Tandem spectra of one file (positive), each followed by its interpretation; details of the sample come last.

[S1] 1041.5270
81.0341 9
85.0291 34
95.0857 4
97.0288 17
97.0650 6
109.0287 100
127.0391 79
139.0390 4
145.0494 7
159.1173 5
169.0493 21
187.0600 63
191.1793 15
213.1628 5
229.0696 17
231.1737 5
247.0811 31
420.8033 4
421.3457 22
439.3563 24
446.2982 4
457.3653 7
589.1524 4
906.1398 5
C52H81O21+; most likely C52H80O21 as [M+H]+. No structure assigned. (p = 0.89). Retention time: 371 s.
Annotated peaks: 439.3563: C30H47O2+ | 421.3457: C30H45O+ | 247.0811: C10H15O7+ | 231.1737: C16H23O+ | 191.1793: C14H23+ | 187.0600: C8H11O5+ | 169.0493: C8H9O4+ | 159.1173: C12H15+ | 145.0494: C6H9O4+ | 139.0390: C7H7O3+ | 127.0391: C6H7O3+ | 109.0287: C6H5O2+ | 97.0650: C6H9O+ | 97.0288: C5H5O2+ | 95.0857: C7H11+ | 85.0291: C4H5O2+ | 81.0341: C5H5O+

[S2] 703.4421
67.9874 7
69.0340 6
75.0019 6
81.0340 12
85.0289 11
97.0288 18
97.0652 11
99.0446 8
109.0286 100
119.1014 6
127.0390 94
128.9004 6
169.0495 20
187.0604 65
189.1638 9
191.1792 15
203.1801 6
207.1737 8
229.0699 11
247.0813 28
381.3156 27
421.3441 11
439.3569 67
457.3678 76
C40H63O10+; most likely C40H62O10 as [M+H]+. No structure assigned. (p = 0.87). Retention time: 368 s.
Annotated peaks: 457.3678: C30H49O3+ | 439.3569: C30H47O2+ | 381.3156: C27H41O+ | 247.0813: C10H15O7+ | 229.0699: C10H13O6+ | 207.1737: C14H23O+ | 203.1801: C15H23+ | 191.1792: C14H23+ | 189.1638: C14H21+ | 187.0604: C8H11O5+ | 169.0495: C8H9O4+ | 127.0390: C6H7O3+ | 109.0286: C6H5O2+ | 99.0446: C5H7O2+ | 97.0652: C6H9O+ | 97.0288: C5H5O2+ | 85.0289: C4H5O2+ | 81.0340: C5H5O+ | 69.0340: C4H5O+

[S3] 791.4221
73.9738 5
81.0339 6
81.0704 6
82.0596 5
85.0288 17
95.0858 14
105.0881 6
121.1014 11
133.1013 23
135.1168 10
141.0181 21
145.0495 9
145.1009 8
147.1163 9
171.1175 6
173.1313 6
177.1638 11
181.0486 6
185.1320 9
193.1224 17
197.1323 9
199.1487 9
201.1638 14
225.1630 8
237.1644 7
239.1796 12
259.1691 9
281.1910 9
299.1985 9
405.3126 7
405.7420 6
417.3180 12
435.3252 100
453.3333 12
Best ion formula, uncertain: C42H63O14+. (p = 0.87). Retention time: 369 s.
Annotated peaks: 435.3252: C30H43O2+ | 281.1910: C20H25O+ | 259.1691: C17H23O2+ | 239.1796: C18H23+ | 237.1644: C18H21+ | 225.1630: C17H21+ | 201.1638: C15H21+ | 199.1487: C15H19+ | 197.1323: C15H17+ | 193.1224: C12H17O2+ | 185.1320: C14H17+ | 177.1638: C13H21+ | 171.1175: C13H15+ | 147.1163: C11H15+ | 145.1009: C11H13+ | 145.0495: C6H9O4+ | 141.0181: C6H5O4+ | 135.1168: C10H15+ | 133.1013: C10H13+ | 121.1014: C9H13+ | 95.0858: C7H11+ | 85.0288: C4H5O2+ | 81.0704: C6H9+ | 81.0339: C5H5O+

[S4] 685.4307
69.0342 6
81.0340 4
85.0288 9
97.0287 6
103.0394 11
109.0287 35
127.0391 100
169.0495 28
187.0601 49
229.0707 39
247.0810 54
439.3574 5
C40H61O9+; most likely C40H60O9 as [M+H]+. No structure assigned. (p = 0.75). Retention time: 373 s.
Annotated peaks: 439.3574: C30H47O2+ | 247.0810: C10H15O7+ | 229.0707: C10H13O6+ | 187.0601: C8H11O5+ | 169.0495: C8H9O4+ | 127.0391: C6H7O3+ | 109.0287: C6H5O2+ | 103.0394: C4H7O3+ | 97.0287: C5H5O2+ | 85.0288: C4H5O2+ | 81.0340: C5H5O+ | 69.0342: C4H5O+

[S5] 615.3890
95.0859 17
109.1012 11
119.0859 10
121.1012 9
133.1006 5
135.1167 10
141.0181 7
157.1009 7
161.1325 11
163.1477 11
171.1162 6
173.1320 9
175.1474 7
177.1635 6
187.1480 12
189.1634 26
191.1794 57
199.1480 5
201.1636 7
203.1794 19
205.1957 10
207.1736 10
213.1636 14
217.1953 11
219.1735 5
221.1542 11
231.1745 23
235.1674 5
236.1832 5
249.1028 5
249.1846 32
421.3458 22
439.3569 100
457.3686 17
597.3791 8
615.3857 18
Tentatively Calenduloside E, CC1(C)CCC2(C(=O)O)CCC3(C)C(=CCC4C5(C)CCC(OC6OC(C(=O)O)C(O)C(O)C6O)C(C)(C)C5CCC43C)C2C1 or a related isomer (C36H56O9, [M+H-H2O]+). A better scan would help confirm this. (p = 0.51). Retention time: 373 s.
Annotated peaks: 615.3857: C36H55O8+ precursor | 597.3791: C36H53O7+ (loss of H2O) | 457.3686: C30H49O3+ | 439.3569: C30H47O2+ | 421.3458: C30H45O+ | 249.1846: C16H25O2+ | 231.1745: C16H23O+ | 221.1542: C14H21O2+ | 219.1735: C15H23O+ | 217.1953: C16H25+ | 213.1636: C16H21+ | 207.1736: C14H23O+ | 205.1957: C15H25+ | 203.1794: C15H23+ | 201.1636: C15H21+ | 199.1480: C15H19+ | 191.1794: C14H23+ | 189.1634: C14H21+ | 187.1480: C14H19+ | 177.1635: C13H21+ | 175.1474: C13H19+ | 173.1320: C13H17+ | 171.1162: C13H15+ | 163.1477: C12H19+ | 161.1325: C12H17+ | 157.1009: C12H13+ | 141.0181: C6H5O4+ | 135.1167: C10H15+ | 133.1006: C10H13+ | 121.1012: C9H13+ | 119.0859: C9H11+ | 109.1012: C8H13+ | 95.0859: C7H11+
Candidates for C36H56O9 [M+H-H2O]+, with the chance of each: 51% Calenduloside E, CC1(C)CCC2(C(=O)O)CCC3(C)C(=CCC4C5(C)CCC(OC6OC(C(=O)O)C(O)C(O)C6O)C(C)(C)C5CCC43C)C2C1 | 5% CC1CCC2(C(=O)O)CCC3(C)C(=CCC4C5(C)CCC(OC(=O)C(O)C(O)C(O)C(O)C=O)C(C)(C)C5CCC43C)C2C1C | 3% CC1(C)CCC2(C(=O)OC3OC(C(=O)O)C(O)C(O)C3O)CCC3(C)C(=CCC4C5(C)CCC(O)C(C)(C)C5CCC43C)C2C1 (in silico) | 41% other

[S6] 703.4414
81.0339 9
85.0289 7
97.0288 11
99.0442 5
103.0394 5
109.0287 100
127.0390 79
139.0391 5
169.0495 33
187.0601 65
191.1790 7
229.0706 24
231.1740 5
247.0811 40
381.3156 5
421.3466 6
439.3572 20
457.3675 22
C40H63O10+; most likely C40H62O10 as [M+H]+. No structure assigned. Likely class: Prenol lipids. (p = 0.87). Retention time: 372 s.
Annotated peaks: 457.3675: C30H49O3+ | 439.3572: C30H47O2+ | 421.3466: C30H45O+ | 381.3156: C27H41O+ | 247.0811: C10H15O7+ | 231.1740: C16H23O+ | 229.0706: C10H13O6+ | 191.1790: C14H23+ | 187.0601: C8H11O5+ | 169.0495: C8H9O4+ | 139.0391: C7H7O3+ | 127.0390: C6H7O3+ | 109.0287: C6H5O2+ | 103.0394: C4H7O3+ | 99.0442: C5H7O2+ | 97.0288: C5H5O2+ | 85.0289: C4H5O2+ | 81.0339: C5H5O+

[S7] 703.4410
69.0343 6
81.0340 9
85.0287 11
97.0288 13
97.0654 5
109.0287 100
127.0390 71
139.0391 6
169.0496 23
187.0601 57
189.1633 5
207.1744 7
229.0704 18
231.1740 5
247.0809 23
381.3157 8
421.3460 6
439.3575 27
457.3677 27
C40H63O10+; most likely C40H62O10 as [M+H]+. No structure assigned. (p = 0.87). Retention time: 371 s.
Annotated peaks: 457.3677: C30H49O3+ | 439.3575: C30H47O2+ | 421.3460: C30H45O+ | 381.3157: C27H41O+ | 247.0809: C10H15O7+ | 231.1740: C16H23O+ | 229.0704: C10H13O6+ | 207.1744: C14H23O+ | 189.1633: C14H21+ | 187.0601: C8H11O5+ | 169.0496: C8H9O4+ | 139.0391: C7H7O3+ | 127.0390: C6H7O3+ | 109.0287: C6H5O2+ | 97.0654: C6H9O+ | 97.0288: C5H5O2+ | 85.0287: C4H5O2+ | 81.0340: C5H5O+ | 69.0343: C4H5O+

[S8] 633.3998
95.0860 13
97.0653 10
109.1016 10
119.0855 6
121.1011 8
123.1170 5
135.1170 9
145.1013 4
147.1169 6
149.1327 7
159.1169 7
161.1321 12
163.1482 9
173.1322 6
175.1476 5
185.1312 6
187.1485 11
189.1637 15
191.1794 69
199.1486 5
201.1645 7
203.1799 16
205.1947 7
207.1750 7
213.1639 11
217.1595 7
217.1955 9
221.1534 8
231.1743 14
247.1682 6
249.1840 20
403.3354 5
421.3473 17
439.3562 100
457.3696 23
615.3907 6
C36H57O9+; most likely C36H56O9 as [M+H]+. No structure assigned. (p = 0.74). Retention time: 373 s.
Annotated peaks: 615.3907: C36H55O8+ (loss of H2O) | 457.3696: C30H49O3+ | 439.3562: C30H47O2+ | 421.3473: C30H45O+ | 403.3354: C30H43+ | 249.1840: C16H25O2+ | 247.1682: C16H23O2+ | 231.1743: C16H23O+ | 221.1534: C14H21O2+ | 217.1955: C16H25+ | 217.1595: C15H21O+ | 213.1639: C16H21+ | 207.1750: C14H23O+ | 205.1947: C15H25+ | 203.1799: C15H23+ | 201.1645: C15H21+ | 199.1486: C15H19+ | 191.1794: C14H23+ | 189.1637: C14H21+ | 187.1485: C14H19+ | 175.1476: C13H19+ | 173.1322: C13H17+ | 163.1482: C12H19+ | 161.1321: C12H17+ | 159.1169: C12H15+ | 149.1327: C11H17+ | 147.1169: C11H15+ | 145.1013: C11H13+ | 135.1170: C10H15+ | 123.1170: C9H15+ | 121.1011: C9H13+ | 119.0855: C9H11+ | 109.1016: C8H13+ | 97.0653: C6H9O+ | 95.0860: C7H11+

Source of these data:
Organism: Psorothamnus spinosus
Instrument: Orbitrap Fusion
Setting: botanical garden, adult live plants
Data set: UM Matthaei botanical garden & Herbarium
Keywords: Plant peptides
Repository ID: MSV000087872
